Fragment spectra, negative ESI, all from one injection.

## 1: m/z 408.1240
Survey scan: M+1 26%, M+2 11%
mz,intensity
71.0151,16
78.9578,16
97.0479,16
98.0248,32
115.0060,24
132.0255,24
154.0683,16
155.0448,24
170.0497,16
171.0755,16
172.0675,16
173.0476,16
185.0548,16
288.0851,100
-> Small ions: 98.0248 C4H4NO2-, 71.0151 C3H3O2-. RT 7.7 min.

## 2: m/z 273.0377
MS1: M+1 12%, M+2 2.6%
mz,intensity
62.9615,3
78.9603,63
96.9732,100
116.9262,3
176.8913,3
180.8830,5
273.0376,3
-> Likely formula C7H15O9P ([M-H]-, ion C7H14O9P-). Some main peaks are unassigned, so the spectrum may be mixed. RT 7.7 min.

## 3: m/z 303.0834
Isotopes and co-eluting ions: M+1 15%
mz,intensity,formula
71.0115,15,
78.9628,8,
88.0399,24,C3H6NO2-
96.0111,16,
101.0726,8,C4H9N2O-
102.0539,8,
115.0030,24,C4H3O4-
127.0520,100,C5H7N2O2-
128.0343,35,C5H6NO3-
132.0303,18,C4H6NO4-
145.0630,10,C5H9N2O3-
169.0580,22,
187.0712,26,C7H11N2O4-
199.0713,15,C8H11N2O4-
-> [M-H]- of C11H16N2O8; probably spaglumic acid, CC(=O)NC(CC(=O)O)C(=O)NC(CCC(=O)O)C(=O)O or a near isomer. This scan alone may not settle the call. RT 7.6 min.
Structure candidates for C11H16N2O8 [M-H]-, most likely first: spaglumic acid, CC(=O)NC(CC(=O)O)C(=O)NC(CCC(=O)O)C(=O)O (83%); CC(=O)NC(CC(=O)NC(CCC(=O)O)C(=O)O)C(=O)O (3%); not listed (14%)

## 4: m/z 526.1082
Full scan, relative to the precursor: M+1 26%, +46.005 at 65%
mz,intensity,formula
78.9640,9,
96.9662,9,
128.0359,9,C5H6NO3-
143.0476,19,C3H12O4P-
254.0684,14,
272.0864,14,
300.0504,23,
304.0627,23,
306.0678,14,
306.0850,23,
308.0672,14,
323.0248,23,
483.0949,19,
526.1133,100,precursor
-> Best ion formula, uncertain: C18H21N7O10P-. Another ion of the same compound would help confirm this. RT 7.7 min.

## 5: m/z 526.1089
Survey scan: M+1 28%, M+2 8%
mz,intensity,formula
78.9565,12,
96.9704,12,H2O4P-
143.0510,12,C10H7O-
175.0144,12,
185.0529,16,
197.0582,12,
219.0408,12,
272.0818,16,
300.0504,20,
304.0554,25,
306.0826,38,
323.0273,46,
348.0803,16,
526.1133,100,precursor
-> Best ion formula, uncertain: C18H21N7O10P-. Another ion of the same compound would help confirm this. RT 7.7 min.

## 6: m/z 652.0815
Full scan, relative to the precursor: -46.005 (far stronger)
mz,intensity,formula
78.9578,4,O3P-
96.9676,28,
211.0014,12,
323.0299,24,
328.0420,5,
362.0490,4,
423.9954,4,
442.0115,9,
517.0286,5,
554.1033,10,C19H21N7O11P- (H3PO4 lost)
572.1151,4,C19H23N7O12P- (HPO3 lost)
588.0784,15,
634.0554,4,
652.0814,100,precursor
-> Best ion formula, uncertain: C19H24N7O15P2-. RT 7.7 min.

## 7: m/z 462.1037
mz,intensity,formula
78.9578,30,O3P-
96.9704,48,H2O4P-
128.0359,7,C5H6NO3-
171.0038,14,
211.0014,10,C5H8O7P-
241.0084,71,
259.0151,14,
259.0309,17,C6H11O11-
282.0332,17,
300.0504,50,C8H15NO9P-
301.0418,10,
323.0273,24,
361.0577,10,
462.1014,100,precursor
-> Likely formula C14H26NO14P ([M-H]-, ion C14H25NO14P-). This scan alone may not settle the call. RT 7.6 min.
Structure candidates for C14H26NO14P [M-H]-, most likely first: 6-(N-acetyl-glucosaminyl-1-phosphono)-mannose, CC(=O)NC1C(OP(=O)(O)OCC2OC(O)C(O)C(O)C2O)OC(CO)C(O)C1O (14%); beta-Galp6P-(1->4)-GlcpNAc, CC(=O)NC1C(O)OC(CO)C(OC2OC(COP(=O)(O)O)C(O)C(O)C2O)C1O (5%); CC(=O)NC1C(OC2C(O)C(O)C(O)C(OP(=O)(O)O)C2O)OC(CO)C(O)C1O (3%); CC(=O)NC1C(O)OC(CO)C(OC2OC(CO)C(OP(=O)(O)O)C(O)C2O)C1O (3%); not listed (75%)

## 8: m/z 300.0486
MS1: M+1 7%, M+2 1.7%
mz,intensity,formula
78.9590,100,O3P-
96.9690,28,H2O4P-
138.9764,2,
300.0480,2,precursor
-> Tentatively N-Acetyl-D-Glucosamine 6-Phosphate, CC(=O)NC1C(O)OC(COP(=O)(O)O)C(O)C1O (C8H16NO9P, [M-H]-). RT 7.7 min.
Structure candidates for C8H16NO9P [M-H]-, most likely first: N-Acetyl-D-Glucosamine 6-Phosphate, CC(=O)NC1C(O)OC(COP(=O)(O)O)C(O)C1O (61%); CC(=O)NC(C=O)C(O)C(O)C(O)COP(=O)(O)O (7%); not listed (32%)

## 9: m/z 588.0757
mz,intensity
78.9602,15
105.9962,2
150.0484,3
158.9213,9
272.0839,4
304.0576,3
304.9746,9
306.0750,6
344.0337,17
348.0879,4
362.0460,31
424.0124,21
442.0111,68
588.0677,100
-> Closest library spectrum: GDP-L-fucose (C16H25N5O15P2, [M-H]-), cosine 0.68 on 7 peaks; too weak to name it. RT 7.7 min.

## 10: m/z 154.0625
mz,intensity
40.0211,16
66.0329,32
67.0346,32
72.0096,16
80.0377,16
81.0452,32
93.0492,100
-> Best ion formula, uncertain: C6H8N3O2-. This scan alone may not settle the call. Some main peaks are unassigned, so the spectrum may be mixed. RT 7.7 min.

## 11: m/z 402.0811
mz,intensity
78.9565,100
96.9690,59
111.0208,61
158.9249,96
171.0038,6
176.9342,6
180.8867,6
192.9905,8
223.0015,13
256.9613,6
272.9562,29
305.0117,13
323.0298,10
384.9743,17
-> Likely inorganic or metal-containing ion. RT 7.7 min.

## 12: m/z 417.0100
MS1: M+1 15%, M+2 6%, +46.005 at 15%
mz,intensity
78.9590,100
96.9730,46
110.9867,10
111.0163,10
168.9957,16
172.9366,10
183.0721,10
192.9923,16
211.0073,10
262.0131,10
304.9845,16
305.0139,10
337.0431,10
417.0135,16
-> Likely inorganic or metal-containing ion. RT 7.7 min.

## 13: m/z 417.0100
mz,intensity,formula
59.0137,7,C2H3O2-
78.9590,100,O3P-
96.9703,48,H2O4P-
110.9867,7,CH4O4P-
111.0178,10,
128.0358,7,C5H6NO3-
156.9330,10,
158.9301,7,
172.9385,10,
174.9417,17,
174.9808,7,C5H4O5P-
192.9923,13,
304.9820,13,
305.0114,10,C9H11N2O6P2-
-> Likely formula C10H16N2O12P2 ([M-H]-, ion C10H15N2O12P2-). This scan alone may not settle the call. RT 7.7 min.
Structure candidates for C10H16N2O12P2 [M-H]-, most likely first: COP(=O)(O)OP(=O)(O)OCC1OC(n2ccc(=O)[nH]c2=O)C(O)C1O (23%); COP(=O)(O)OC1C(COP(=O)(O)O)OC(n2ccc(=O)[nH]c2=O)C1O (6%); Cc1cn(C2OC(COP(=O)(O)OP(=O)(O)O)C(O)C2O)c(=O)[nH]c1=O (4%); CC1(O)C(O)C(COP(=O)(O)OP(=O)(O)O)OC1n1ccc(=O)[nH]c1=O (4%); O=c1ccn(C2OC(COP(=O)(O)OP(=O)(O)O)C(CO)C2O)c(=O)[nH]1 (4%); not listed (59%)

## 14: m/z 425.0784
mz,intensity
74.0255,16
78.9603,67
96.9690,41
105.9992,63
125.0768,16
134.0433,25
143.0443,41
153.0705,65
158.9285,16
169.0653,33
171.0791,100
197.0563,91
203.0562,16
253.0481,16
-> Small ions: 74.0255 C2H4NO2-. RT 7.7 min.

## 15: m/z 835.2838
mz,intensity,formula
220.0863,1,
282.0382,1,
290.0802,3,C18H12NO3-
384.9775,1,
606.0629,5,
607.0804,1,
619.0485,1,
619.0695,1,C18H23N2O22-
704.9278,1,
722.9678,1,
832.6294,1,
832.6659,1,
835.2792,100,precursor
-> Likely formula C31H52N2O24 ([M-H]-, ion C31H51N2O24-). This scan alone may not settle the call. RT 7.6 min.
Structure candidates for C31H52N2O24 [M-H]-, most likely first: beta-GalpNAc-(1->4)-[alpha-Neup5Ac-(2->3)]-Galp-(1->4)-Glcp, CC(=O)NC1C(OC2C(CO)OC(OC3C(CO)OC(O)C(O)C3O)C(O)C2OC2(C(=O)O)CC(O)C(NC(C)=O)C(C(O)C(O)CO)O2)OC(CO)C(O)C1O (4%); alpha-Neup5Ac-(2->3)-Galp-(1->4)-GlcpNAc-(1->2)-Manp, CC(=O)NC1C(OC2C(O)OC(CO)C(O)C2O)OC(CO)C(OC2OC(CO)C(O)C(OC3(C(=O)O)CC(O)C(NC(C)=O)C(C(O)C(O)CO)O3)C2O)C1O (3%); CC(=O)NC1C(O)CC(OC2C(OC3C(O)C(CO)OC(OC4C(O)C(O)OC(CO)C4O)C3NC(C)=O)OC(CO)C(O)C2O)(C(=O)O)OC1C(O)C(O)CO (3%); CC(=O)NC1C(OC2CC(OC3C(OC4C(CO)OC(O)C(O)C4O)OC(CO)C(O)C3O)(C(=O)O)OC(C(O)C(O)CO)C2NC(C)=O)OC(CO)C(O)C1O (3%); not listed (87%)

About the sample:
Species: Homo sapiens
Acquired on: ABI Sciex 6600 TripleTOF
Study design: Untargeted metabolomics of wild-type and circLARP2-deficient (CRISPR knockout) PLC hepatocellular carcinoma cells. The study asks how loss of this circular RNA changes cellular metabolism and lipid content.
Genotype: circLARP2 knockout
Material: Cultured cells
Strain: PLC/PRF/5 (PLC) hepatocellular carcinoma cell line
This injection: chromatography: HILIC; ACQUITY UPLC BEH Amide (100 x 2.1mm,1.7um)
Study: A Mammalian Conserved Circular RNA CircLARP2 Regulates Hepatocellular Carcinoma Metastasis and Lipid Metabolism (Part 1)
